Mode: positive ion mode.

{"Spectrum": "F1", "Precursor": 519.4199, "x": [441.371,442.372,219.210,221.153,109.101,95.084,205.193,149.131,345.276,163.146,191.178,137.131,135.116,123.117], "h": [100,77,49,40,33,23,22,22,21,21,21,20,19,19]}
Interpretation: Likely formula C32H52O4 ([M+NH4]+, ion C32H56NO4+). What was isolated is the M+1 isotope of that ion. It comes off at 13.9 min.

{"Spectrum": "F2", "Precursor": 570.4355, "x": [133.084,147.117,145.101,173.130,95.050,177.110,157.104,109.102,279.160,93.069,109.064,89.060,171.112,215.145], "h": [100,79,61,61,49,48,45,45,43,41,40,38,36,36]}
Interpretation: By mass alone: 171.112 C8H15N2O2+, 93.069 C7H9+. No formula scored well. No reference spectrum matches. It comes off at 13.9 min.

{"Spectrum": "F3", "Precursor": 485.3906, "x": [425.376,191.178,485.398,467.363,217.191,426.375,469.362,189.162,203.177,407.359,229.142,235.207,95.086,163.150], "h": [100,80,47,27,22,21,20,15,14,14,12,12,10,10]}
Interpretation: By mass alone: 95.086 C7H11+. No formula scored well. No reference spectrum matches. It comes off at 13.9 min.

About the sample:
Organism or sample type: Euphorbia abdelkuri
Mass spectrometer: maXis
Extract: ethyl acetate then acetonitrile
Material: whole plant, pooled specimens
Setting: botanical garden greenhouse
Method: LC-MS/MS reverse phase C18, ESI positive, qTOF maXis II
Study: Metabolomic profiles of 43 Euphorbia species
Tags: Euphorbia, LC-MS
